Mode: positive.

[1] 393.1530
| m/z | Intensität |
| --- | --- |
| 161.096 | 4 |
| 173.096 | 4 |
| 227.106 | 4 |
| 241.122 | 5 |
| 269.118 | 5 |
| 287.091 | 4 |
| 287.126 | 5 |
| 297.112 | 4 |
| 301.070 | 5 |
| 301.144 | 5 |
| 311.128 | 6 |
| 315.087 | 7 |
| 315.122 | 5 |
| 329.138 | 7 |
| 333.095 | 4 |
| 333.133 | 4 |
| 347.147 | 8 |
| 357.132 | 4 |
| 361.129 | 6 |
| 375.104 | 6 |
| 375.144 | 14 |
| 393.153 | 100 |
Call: Ion C20H25O8+, likely [M+H]+ of C20H24O8; structure open. A better scan would help confirm this. Retention 321 s.
Annotated peaks: 161.096: C11H13O+; 173.096: C12H13O+; 227.106: C15H15O2+; 241.122: C16H17O2+; 269.118: C17H17O3+; 287.091: C16H15O5+; 297.112: C18H17O4+ loss of C2H8O4; 301.144: C18H21O4+ loss of C2H4O4; 311.128: C19H19O4+ loss of CH6O4; 315.087: C17H15O6+ loss of C3H10O2; 315.122: C18H19O5+ loss of C2H6O3; 329.138: C19H21O5+ loss of CH2O2 + H2O; 333.133: C18H21O6+ loss of C2H4O2; 375.144: C20H23O7+ loss of H2O; 393.153: C20H25O8+ (precursor)

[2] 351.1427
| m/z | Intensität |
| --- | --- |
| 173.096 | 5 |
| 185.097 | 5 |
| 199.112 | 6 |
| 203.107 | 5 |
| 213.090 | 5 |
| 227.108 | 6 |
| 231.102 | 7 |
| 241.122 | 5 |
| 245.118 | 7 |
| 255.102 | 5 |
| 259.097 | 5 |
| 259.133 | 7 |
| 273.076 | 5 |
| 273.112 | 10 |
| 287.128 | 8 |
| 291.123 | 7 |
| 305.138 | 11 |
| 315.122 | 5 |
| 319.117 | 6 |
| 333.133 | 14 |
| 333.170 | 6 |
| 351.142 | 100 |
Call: Ion C18H23O7+, likely [M+H]+ of C18H22O7; structure open. A better scan would help confirm this. Retention 324 s.
Annotated peaks: 173.096: C12H13O+; 185.097: C13H13O+; 199.112: C14H15O+; 203.107: C13H15O2+; 213.090: C14H13O2+; 231.102: C14H15O3+; 241.122: C16H17O2+; 245.118: C15H17O3+; 255.102: C16H15O3+ loss of C2H8O4; 259.097: C15H15O4+ loss of C3H8O3; 259.133: C16H19O3+ loss of C2H4O4; 273.076: C15H13O5+ loss of C3H10O2; 273.112: C16H17O4+ loss of C2H6O3; 287.128: C17H19O4+ loss of CH2O2 + H2O; 291.123: C16H19O5+ loss of C2H4O2; 305.138: C17H21O5+ loss of CH2O2; 315.122: C18H19O5+ loss of 2 H2O; 319.117: C17H19O6+ loss of CH4O; 333.133: C18H21O6+ loss of H2O; 351.142: C18H23O7+ (precursor)

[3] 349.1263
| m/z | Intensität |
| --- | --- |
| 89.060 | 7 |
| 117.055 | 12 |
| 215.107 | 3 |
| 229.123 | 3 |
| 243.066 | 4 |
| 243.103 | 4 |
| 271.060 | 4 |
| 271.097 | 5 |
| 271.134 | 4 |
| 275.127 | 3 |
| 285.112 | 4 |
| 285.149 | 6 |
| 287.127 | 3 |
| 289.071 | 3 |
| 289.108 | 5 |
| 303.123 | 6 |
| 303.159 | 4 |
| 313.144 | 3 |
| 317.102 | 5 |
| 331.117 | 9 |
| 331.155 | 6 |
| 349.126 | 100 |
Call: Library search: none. No confident formula. Precursor loses H2O to 331.117, C2H2O3 to 275.127. Fragments with one fitting formula: 117.055 C5H9O3+, 89.060 C4H9O2+. Commonly read as 89.060 (polyethylene glycol unit), though other structures fit. Retention 324 s.

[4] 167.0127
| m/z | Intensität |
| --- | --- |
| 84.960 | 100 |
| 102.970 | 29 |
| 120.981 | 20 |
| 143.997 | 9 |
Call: Likely inorganic or metal-containing ion. Retention 325 s.

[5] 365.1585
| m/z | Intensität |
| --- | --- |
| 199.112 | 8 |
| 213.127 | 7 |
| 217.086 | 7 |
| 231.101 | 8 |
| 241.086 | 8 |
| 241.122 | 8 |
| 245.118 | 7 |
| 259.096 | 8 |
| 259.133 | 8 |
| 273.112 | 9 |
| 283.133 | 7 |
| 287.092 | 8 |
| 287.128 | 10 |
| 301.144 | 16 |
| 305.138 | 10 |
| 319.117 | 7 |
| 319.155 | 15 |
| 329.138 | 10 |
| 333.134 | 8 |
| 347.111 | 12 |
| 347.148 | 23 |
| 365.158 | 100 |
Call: Tentative composition C19H25O7+. Retention 325 s.
Annotated peaks: 199.112: C14H15O+; 213.127: C15H17O+; 217.086: C13H13O3+; 231.101: C14H15O3+; 241.122: C16H17O2+; 245.118: C15H17O3+; 259.096: C15H15O4+; 259.133: C16H19O3+; 273.112: C16H17O4+ loss of C3H8O3; 283.133: C18H19O3+ loss of CH6O4; 287.128: C17H19O4+ loss of C2H6O3; 301.144: C18H21O4+ loss of CH2O2 + H2O; 305.138: C17H21O5+ loss of C2H4O2; 319.117: C17H19O6+ loss of C2H6O; 319.155: C18H23O5+ loss of CH2O2; 329.138: C19H21O5+ loss of 2 H2O; 333.134: C18H21O6+ loss of CH4O; 347.148: C19H23O6+ loss of H2O; 365.158: C19H25O7+ (precursor)

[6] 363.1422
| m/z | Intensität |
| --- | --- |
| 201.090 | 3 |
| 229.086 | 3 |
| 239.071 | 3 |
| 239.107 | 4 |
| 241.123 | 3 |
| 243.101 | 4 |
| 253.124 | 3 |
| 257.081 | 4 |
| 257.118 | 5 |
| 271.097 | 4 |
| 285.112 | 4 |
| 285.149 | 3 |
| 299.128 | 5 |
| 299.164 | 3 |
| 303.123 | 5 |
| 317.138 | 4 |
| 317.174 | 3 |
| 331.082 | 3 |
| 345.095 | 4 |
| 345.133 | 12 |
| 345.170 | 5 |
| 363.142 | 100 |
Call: Ion C19H23O7+, likely [M+H]+ of C19H22O7; structure open. A better scan would help confirm this. Retention 327 s.
Annotated peaks: 201.090: C13H13O2+; 229.086: C14H13O3+; 239.107: C16H15O2+; 241.123: C16H17O2+; 243.101: C15H15O3+; 257.081: C15H13O4+; 257.118: C16H17O3+; 271.097: C16H15O4+ loss of C3H8O3; 285.112: C17H17O4+ loss of C2H6O3; 285.149: C18H21O3+ loss of CH2O4; 299.128: C18H19O4+ loss of CH2O2 + H2O; 303.123: C17H19O5+ loss of C2H4O2; 317.138: C18H21O5+ loss of CH2O2; 345.133: C19H21O6+ loss of H2O; 363.142: C19H23O7+ (precursor)

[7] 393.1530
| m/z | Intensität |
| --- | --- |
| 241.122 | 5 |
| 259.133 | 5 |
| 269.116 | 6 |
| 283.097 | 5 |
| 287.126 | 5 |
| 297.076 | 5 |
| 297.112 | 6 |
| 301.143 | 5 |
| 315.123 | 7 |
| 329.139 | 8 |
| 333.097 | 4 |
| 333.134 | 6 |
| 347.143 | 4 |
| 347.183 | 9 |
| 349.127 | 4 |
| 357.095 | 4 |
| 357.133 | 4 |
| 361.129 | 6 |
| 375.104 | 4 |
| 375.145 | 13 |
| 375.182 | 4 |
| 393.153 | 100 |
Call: The ion is C20H25O8+. A better scan would help confirm this. Retention 328 s.
Annotated peaks: 241.122: C16H17O2+; 259.133: C16H19O3+; 269.116: C17H17O3+; 283.097: C17H15O4+; 297.076: C17H13O5+ loss of C3H12O3; 297.112: C18H17O4+ loss of C2H8O4; 301.143: C18H21O4+ loss of C2H4O4; 315.123: C18H19O5+ loss of C2H6O3; 329.139: C19H21O5+ loss of CH2O2 + H2O; 333.097: C17H17O7+ loss of C3H8O; 333.134: C18H21O6+ loss of C2H4O2; 357.133: C20H21O6+ loss of 2 H2O; 393.153: C20H25O8+ (precursor)

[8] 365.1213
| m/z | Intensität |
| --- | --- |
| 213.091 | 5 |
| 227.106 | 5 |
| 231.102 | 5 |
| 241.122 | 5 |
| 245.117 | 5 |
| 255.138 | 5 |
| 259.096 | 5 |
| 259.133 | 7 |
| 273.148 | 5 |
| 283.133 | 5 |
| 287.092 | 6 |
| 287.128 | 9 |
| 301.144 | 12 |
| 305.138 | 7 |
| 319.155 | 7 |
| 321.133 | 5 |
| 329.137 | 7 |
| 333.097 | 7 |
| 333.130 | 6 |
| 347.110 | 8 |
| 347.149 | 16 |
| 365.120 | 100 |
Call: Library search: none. No confident formula. Precursor loses H2O to 347.110, CO2 to 321.133. Retention 329 s.

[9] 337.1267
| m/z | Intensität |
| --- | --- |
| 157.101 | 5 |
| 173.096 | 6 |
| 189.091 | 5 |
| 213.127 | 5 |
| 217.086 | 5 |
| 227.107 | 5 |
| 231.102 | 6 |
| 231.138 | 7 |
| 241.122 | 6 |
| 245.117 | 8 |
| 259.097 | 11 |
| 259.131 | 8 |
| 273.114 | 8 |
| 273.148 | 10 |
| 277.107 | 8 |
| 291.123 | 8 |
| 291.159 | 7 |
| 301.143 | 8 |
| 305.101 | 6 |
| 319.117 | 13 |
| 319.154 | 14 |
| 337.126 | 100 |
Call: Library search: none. No confident formula. Precursor loses H2O to 319.117, CH4O to 305.101, CH2O2 to 291.123, C2H4O2 to 277.107. Fragments with one fitting formula: 157.101 C12H13+. Retention 330 s.

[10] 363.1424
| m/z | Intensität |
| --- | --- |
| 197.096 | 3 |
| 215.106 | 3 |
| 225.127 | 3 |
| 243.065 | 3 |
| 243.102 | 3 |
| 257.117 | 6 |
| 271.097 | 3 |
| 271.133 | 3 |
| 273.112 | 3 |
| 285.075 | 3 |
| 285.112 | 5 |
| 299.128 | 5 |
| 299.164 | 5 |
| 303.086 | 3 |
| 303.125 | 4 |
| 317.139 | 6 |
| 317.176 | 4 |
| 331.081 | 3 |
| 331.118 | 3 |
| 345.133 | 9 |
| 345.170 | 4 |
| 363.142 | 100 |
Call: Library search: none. No confident formula. Retention 334 s.

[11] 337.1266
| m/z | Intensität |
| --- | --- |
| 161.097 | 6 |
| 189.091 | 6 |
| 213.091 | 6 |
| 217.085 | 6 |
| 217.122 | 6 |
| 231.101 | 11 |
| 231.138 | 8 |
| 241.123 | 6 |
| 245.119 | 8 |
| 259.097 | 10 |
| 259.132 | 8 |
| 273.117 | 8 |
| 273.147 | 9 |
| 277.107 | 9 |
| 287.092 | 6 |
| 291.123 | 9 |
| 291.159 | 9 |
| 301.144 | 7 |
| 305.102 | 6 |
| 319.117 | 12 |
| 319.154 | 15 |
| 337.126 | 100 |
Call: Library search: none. No confident formula. Precursor loses H2O to 319.117. Retention 336 s.

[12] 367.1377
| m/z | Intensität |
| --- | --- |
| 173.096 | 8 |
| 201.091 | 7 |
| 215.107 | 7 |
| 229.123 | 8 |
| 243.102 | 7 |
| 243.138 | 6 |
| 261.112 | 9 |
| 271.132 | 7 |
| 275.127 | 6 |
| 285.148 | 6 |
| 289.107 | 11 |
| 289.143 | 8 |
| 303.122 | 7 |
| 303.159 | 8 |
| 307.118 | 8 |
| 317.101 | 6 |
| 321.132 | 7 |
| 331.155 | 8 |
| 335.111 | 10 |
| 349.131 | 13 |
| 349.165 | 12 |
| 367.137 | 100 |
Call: Ion C18H23O8+, likely [M+H]+ of C18H22O8; structure open. Retention 336 s.
Annotated peaks: 173.096: C12H13O+; 201.091: C13H13O2+; 215.107: C14H15O2+; 229.123: C15H17O2+; 243.102: C15H15O3+; 243.138: C16H19O2+; 261.112: C15H17O4+; 271.132: C17H19O3+ loss of CH4O5; 275.127: C16H19O4+ loss of C2H4O4; 289.107: C16H17O5+ loss of C2H6O3; 289.143: C17H21O4+ loss of CH2O4; 303.122: C17H19O5+ loss of CH2O2 + H2O; 307.118: C16H19O6+ loss of C2H4O2; 317.101: C17H17O6+ loss of CH6O2; 321.132: C17H21O6+ loss of CH2O2; 367.137: C18H23O8+ (precursor)

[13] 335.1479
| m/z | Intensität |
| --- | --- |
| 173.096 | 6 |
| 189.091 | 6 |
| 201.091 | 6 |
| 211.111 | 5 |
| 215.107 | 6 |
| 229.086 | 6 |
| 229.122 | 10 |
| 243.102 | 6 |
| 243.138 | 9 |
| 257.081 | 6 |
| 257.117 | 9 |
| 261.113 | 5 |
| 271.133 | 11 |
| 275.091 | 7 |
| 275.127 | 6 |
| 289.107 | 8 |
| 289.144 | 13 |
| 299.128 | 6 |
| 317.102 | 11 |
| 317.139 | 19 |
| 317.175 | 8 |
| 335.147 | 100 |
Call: Ion C18H23O6+, likely [M+H]+ of C18H22O6; structure open. Retention 336 s.
Annotated peaks: 173.096: C12H13O+; 189.091: C12H13O2+; 201.091: C13H13O2+; 211.111: C15H15O+; 215.107: C14H15O2+; 229.086: C14H13O3+; 229.122: C15H17O2+; 243.102: C15H15O3+ loss of C3H8O3; 243.138: C16H19O2+ loss of C2H4O4; 257.081: C15H13O4+ loss of C3H10O2; 257.117: C16H17O3+ loss of C2H6O3; 261.113: C15H17O4+ loss of C3H6O2; 271.133: C17H19O3+ loss of CH2O2 + H2O; 275.091: C15H15O5+ loss of C3H8O; 275.127: C16H19O4+ loss of C2H4O2; 289.107: C16H17O5+ loss of C2H6O; 289.144: C17H21O4+ loss of CH2O2; 299.128: C18H19O4+ loss of 2 H2O; 317.139: C18H21O5+ loss of H2O; 335.147: C18H23O6+ (precursor)

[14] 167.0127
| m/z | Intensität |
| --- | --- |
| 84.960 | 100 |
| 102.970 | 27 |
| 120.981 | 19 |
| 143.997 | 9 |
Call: Likely inorganic or metal-containing ion. Retention 337 s.

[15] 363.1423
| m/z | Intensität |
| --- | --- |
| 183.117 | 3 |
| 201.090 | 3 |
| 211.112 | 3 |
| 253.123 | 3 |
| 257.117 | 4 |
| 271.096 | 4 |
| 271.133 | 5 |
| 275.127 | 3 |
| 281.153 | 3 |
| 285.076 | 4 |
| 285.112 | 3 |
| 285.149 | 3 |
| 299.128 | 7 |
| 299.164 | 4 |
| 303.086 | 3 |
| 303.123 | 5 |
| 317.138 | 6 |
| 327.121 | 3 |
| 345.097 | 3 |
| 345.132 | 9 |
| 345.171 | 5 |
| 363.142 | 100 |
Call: Ion C19H23O7+, likely [M+H]+ of C19H22O7; structure open. A better scan would help confirm this. Retention 339 s.
Annotated peaks: 183.117: C14H15+; 201.090: C13H13O2+; 211.112: C15H15O+; 253.123: C17H17O2+; 257.117: C16H17O3+; 271.096: C16H15O4+ loss of C3H8O3; 271.133: C17H19O3+ loss of C2H4O4; 275.127: C16H19O4+ loss of C3H4O3; 285.076: C16H13O5+ loss of C3H10O2; 285.112: C17H17O4+ loss of C2H6O3; 285.149: C18H21O3+ loss of CH2O4; 299.128: C18H19O4+ loss of CH2O2 + H2O; 303.086: C16H15O6+ loss of C3H8O; 303.123: C17H19O5+ loss of C2H4O2; 317.138: C18H21O5+ loss of CH2O2; 345.132: C19H21O6+ loss of H2O; 363.142: C19H23O7+ (precursor)

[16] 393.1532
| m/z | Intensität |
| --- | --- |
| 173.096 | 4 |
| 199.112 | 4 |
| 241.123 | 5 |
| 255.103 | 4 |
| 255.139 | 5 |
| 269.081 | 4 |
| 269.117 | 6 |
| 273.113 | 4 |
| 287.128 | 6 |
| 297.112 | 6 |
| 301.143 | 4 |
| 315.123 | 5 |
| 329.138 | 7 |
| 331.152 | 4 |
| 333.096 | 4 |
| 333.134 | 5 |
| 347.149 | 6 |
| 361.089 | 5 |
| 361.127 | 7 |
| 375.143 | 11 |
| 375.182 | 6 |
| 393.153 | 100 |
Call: Ion C20H25O8+, likely [M+H]+ of C20H24O8; structure open. A better scan would help confirm this. Retention 341 s.
Annotated peaks: 173.096: C12H13O+; 199.112: C14H15O+; 241.123: C16H17O2+; 255.139: C17H19O2+; 269.117: C17H17O3+; 273.113: C16H17O4+; 287.128: C17H19O4+; 297.112: C18H17O4+ loss of C2H8O4; 301.143: C18H21O4+ loss of C2H4O4; 315.123: C18H19O5+ loss of C2H6O3; 329.138: C19H21O5+ loss of CH2O2 + H2O; 333.096: C17H17O7+ loss of C3H8O; 333.134: C18H21O6+ loss of C2H4O2; 347.149: C19H23O6+ loss of CH2O2; 361.127: C19H21O7+ loss of CH4O; 375.143: C20H23O7+ loss of H2O; 393.153: C20H25O8+ (precursor)

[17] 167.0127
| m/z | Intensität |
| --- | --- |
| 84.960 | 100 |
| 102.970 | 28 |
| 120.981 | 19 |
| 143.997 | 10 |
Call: Likely inorganic or metal-containing ion. Retention 343 s.

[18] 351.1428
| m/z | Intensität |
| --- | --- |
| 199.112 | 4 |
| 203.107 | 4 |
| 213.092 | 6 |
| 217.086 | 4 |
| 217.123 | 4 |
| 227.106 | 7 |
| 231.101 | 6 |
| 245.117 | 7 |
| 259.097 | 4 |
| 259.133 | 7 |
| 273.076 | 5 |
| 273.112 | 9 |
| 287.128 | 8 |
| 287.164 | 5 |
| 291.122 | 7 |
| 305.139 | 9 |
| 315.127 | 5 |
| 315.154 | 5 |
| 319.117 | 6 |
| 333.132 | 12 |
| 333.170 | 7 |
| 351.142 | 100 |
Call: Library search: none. Tentative formulas, best first: C18H23O7+ (score 0.88, explains 77%). Top candidate: [M+H]+ of C18H22O7. If C18H23O7+: assigned ions: 333.132 C18H21O6+, 319.117 C17H19O6+, 305.139 C17H21O5+, 291.122 C16H19O5+, 287.128 C17H19O4+, 273.112 C16H17O4+, 273.076 C15H13O5+, 259.133 C16H19O3+, 259.097 C15H15O4+, 245.117 C15H17O3+, 231.101 C14H15O3+, 227.106 C15H15O2+, 217.123 C14H17O2+, 217.086 C13H13O3+, 203.107 C13H15O2+, 199.112 C14H15O+. Precursor loses H2O to 333.132, CH2O2 to 305.139, C2H4O2 to 291.122, CH2O2 + H2O to 287.128. Retention 343 s.

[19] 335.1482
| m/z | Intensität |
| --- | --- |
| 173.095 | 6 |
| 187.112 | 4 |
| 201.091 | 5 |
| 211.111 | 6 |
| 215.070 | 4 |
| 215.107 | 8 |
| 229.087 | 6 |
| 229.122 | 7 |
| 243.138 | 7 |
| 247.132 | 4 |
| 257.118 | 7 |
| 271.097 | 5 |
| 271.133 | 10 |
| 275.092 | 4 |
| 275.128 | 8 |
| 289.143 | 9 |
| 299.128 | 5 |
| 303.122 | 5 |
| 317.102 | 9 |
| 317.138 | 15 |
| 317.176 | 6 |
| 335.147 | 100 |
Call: Ion C18H23O6+, likely [M+H]+ of C18H22O6; structure open. Retention 344 s.
Annotated peaks: 173.095: C12H13O+; 187.112: C13H15O+; 201.091: C13H13O2+; 211.111: C15H15O+; 215.070: C13H11O3+; 215.107: C14H15O2+; 229.087: C14H13O3+; 229.122: C15H17O2+; 243.138: C16H19O2+ loss of C2H4O4; 247.132: C15H19O3+ loss of C3H4O3; 257.118: C16H17O3+ loss of C2H6O3; 271.097: C16H15O4+ loss of C2H8O2; 271.133: C17H19O3+ loss of CH2O2 + H2O; 275.092: C15H15O5+ loss of C3H8O; 275.128: C16H19O4+ loss of C2H4O2; 289.143: C17H21O4+ loss of CH2O2; 299.128: C18H19O4+ loss of 2 H2O; 303.122: C17H19O5+ loss of CH4O; 317.138: C18H21O5+ loss of H2O; 335.147: C18H23O6+ (precursor)

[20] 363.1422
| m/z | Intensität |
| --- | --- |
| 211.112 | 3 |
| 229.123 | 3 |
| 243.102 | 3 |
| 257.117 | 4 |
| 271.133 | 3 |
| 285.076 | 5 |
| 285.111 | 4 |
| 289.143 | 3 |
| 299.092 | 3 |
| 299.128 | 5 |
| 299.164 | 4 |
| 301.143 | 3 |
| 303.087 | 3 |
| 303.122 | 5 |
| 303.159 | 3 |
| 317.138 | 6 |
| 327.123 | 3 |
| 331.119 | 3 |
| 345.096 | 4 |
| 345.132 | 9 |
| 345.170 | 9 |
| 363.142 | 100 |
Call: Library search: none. No confident formula. Precursor loses H2O to 345.132, C2H4O2 to 303.122, C2H2O3 to 289.143. Retention 346 s.

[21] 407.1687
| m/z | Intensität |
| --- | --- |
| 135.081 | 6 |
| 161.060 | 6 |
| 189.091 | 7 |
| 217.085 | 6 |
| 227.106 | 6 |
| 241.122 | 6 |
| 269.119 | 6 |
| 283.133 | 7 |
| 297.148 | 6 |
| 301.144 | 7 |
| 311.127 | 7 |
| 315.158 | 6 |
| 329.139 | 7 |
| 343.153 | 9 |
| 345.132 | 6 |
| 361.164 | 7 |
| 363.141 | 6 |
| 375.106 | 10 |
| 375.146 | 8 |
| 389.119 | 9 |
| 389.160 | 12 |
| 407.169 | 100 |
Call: Ion C21H27O8+, likely [M+H]+ of C21H26O8; structure open. A better scan would help confirm this. Retention 346 s.
Structure candidates for C21H26O8 [M+H]+, most likely first: Ailantinol A, COC(=O)C(C)C1CC(=O)OC2CC3C(C)=CC(=O)C(O)C3(C)C3C(=O)OCC213 16%; C=C1C(O)C2(O)OCC34C(CC5C(C)=CC(=O)C(O)C5(C)C23)OC(=O)C(OC)C14 3%; other 81%
Annotated peaks: 135.081: C9H11O+; 161.060: C10H9O2+; 189.091: C12H13O2+; 217.085: C13H13O3+; 227.106: C15H15O2+; 241.122: C16H17O2+; 283.133: C18H19O3+; 297.148: C19H21O3+; 301.144: C18H21O4+; 311.127: C19H19O4+ loss of C2H8O4; 315.158: C19H23O4+ loss of C2H4O4; 329.139: C19H21O5+ loss of C2H6O3; 343.153: C20H23O5+ loss of CH2O2 + H2O; 345.132: C19H21O6+ loss of C2H6O2; 361.164: C20H25O6+ loss of CH2O2; 389.160: C21H25O7+ loss of H2O; 407.169: C21H27O8+ (precursor)

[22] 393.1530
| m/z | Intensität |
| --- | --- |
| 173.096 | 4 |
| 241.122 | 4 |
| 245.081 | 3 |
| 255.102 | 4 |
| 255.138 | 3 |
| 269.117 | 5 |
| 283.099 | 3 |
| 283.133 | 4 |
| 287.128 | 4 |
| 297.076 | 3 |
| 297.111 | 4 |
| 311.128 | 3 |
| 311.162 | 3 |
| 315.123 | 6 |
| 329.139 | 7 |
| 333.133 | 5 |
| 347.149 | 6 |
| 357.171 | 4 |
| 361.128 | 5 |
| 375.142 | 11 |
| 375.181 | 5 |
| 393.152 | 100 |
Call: Ion C20H25O8+, likely [M+H]+ of C20H24O8; structure open. A better scan would help confirm this. Retention 347 s.
Annotated peaks: 173.096: C12H13O+; 241.122: C16H17O2+; 245.081: C14H13O4+; 255.102: C16H15O3+; 255.138: C17H19O2+; 269.117: C17H17O3+; 283.133: C18H19O3+; 287.128: C17H19O4+; 297.076: C17H13O5+ loss of C3H12O3; 311.128: C19H19O4+ loss of CH6O4; 315.123: C18H19O5+ loss of C2H6O3; 329.139: C19H21O5+ loss of CH2O2 + H2O; 333.133: C18H21O6+ loss of C2H4O2; 347.149: C19H23O6+ loss of CH2O2; 361.128: C19H21O7+ loss of CH4O; 393.152: C20H25O8+ (precursor)

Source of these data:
Source given for the study: environmental samples
Instrument: Q Exactive
Run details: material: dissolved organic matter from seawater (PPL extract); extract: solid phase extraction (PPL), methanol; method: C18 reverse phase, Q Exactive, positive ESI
Dataset: Lab ETNP 2017 and 2018
